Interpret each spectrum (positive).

{"id": "S1", "parent_mz": 388.1792, "charge": "1+", "x": [88.0216, 88.0393, 131.0856, 134.0271, 143.0855, 145.1013, 183.1169, 185.1325, 201.1273, 213.1275, 235.1152, 245.0993, 263.1098, 281.1201, 299.1306, 370.1685, 371.1526, 388.1795], "rel": [64, 30, 19, 32, 25, 18, 18, 21, 25, 21, 23, 18, 100, 75, 75, 20, 24, 94], "ann": ["C3H6NS+", "C3H6NO2+", "C10H11+", "C4H8NO2S+", "C11H11+", "C11H13+", "C14H15+", "C14H17+", "C14H17O+ (loss of C4H13NO5S)", "C15H17O+ (loss of C3H13NO5S)", "C14H19OS+ (loss of C4H11NO5)", "C15H17OS+ (loss of C3H13NO5)", "C15H19O2S+ (loss of C3H11NO4)", "C15H21O3S+ (loss of C3H9NO3)", "C15H23O4S+ (loss of C3H7NO2)", "C18H28NO5S+ (loss of H2O)", "C18H27O6S+ (loss of NH3)", "C18H30NO6S+ precursor"]}
Interpretation: Likely formula C18H29NO6S ([M+H]+, ion C18H30NO6S+). (p = 0.71). Eluted at 7.8 min.

{"id": "S2", "parent_mz": 372.1845, "charge": "1+", "x": [81.0700, 93.0699, 105.0700, 119.0855, 121.1012, 131.0854, 133.1011, 145.1012, 175.1118, 187.1483, 203.1435, 215.1435, 233.1535, 253.1259, 265.1255, 283.1360, 354.1745, 355.1576], "rel": [16, 17, 22, 13, 25, 16, 29, 20, 15, 13, 19, 18, 23, 19, 37, 48, 13, 100], "ann": ["C6H9+", "C7H9+", "C8H9+", "C9H11+", "C9H13+", "C10H11+", "C10H13+", "C11H13+", "C12H15O+ (loss of C6H15NO4S)", "C14H19+ (loss of C4H11NO5S)", "C14H19O+ (loss of C4H11NO4S)", "C15H19O+ (loss of C3H11NO4S)", "C15H21O2+ (loss of C3H9NO3S)", "C14H21O2S+ (loss of C4H9NO3)", "C15H21O2S+ (loss of C3H9NO3)", "C15H23O3S+ (loss of C3H7NO2)", "C18H28NO4S+ (loss of H2O)", "C18H27O5S+ (loss of NH3)"]}
Interpretation: Best ion formula, uncertain: C18H30NO5S+. This spectrum alone may not be enough to confirm it. (p = 0.55). Eluted at 8.0 min.

{"id": "S3", "parent_mz": 227.0916, "charge": "1+", "x": [73.0286, 85.0285, 91.0390, 95.0491, 97.0648, 100.1120, 110.0360, 123.0440, 140.0468, 153.0547, 155.0703, 167.0703, 171.0652, 173.0809, 179.0703, 181.0495, 209.0809, 227.0916], "rel": [27, 2, 1, 5, 1, 1, 2, 9, 50, 1, 63, 2, 9, 2, 3, 100, 22, 16], "ann": ["C3H5O2+ (loss of C8H10O3)", "", "", "C6H7O+ (loss of C5H8O4)", "", "", "", "C7H7O2+ (loss of C4H8O3)", "C7H8O3+•", "", "C8H11O3+ (piece *c1cc(OC)c(O)c(OC)c1)", "", "C8H11O4+ (loss of C3H4O)", "", "", "C9H9O4+ (loss of C2H6O)", "C11H13O4+ (loss of H2O)", "C11H15O5+ precursor"]}
Interpretation: Likely COc1cc(C(=O)CCO)cc(OC)c1O (C11H14O5, [M+H]+). Likely class: Organooxygen compounds. (p = 0.73). Eluted at 8.0 min.
Possible structures for C11H14O5 [M+H]+ (probability): 0.73 COc1cc(C(=O)CCO)cc(OC)c1O | 0.27 none of these

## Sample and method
Source: Solanum lycopersicum
Mass spectrometer: Q Exactive
Sample metadata: method: Scherzo column, positive ESI, Q Exactive; extract: methanol-water (1:1); material: Stem
Project: Tomato Endophyte Positive Mode
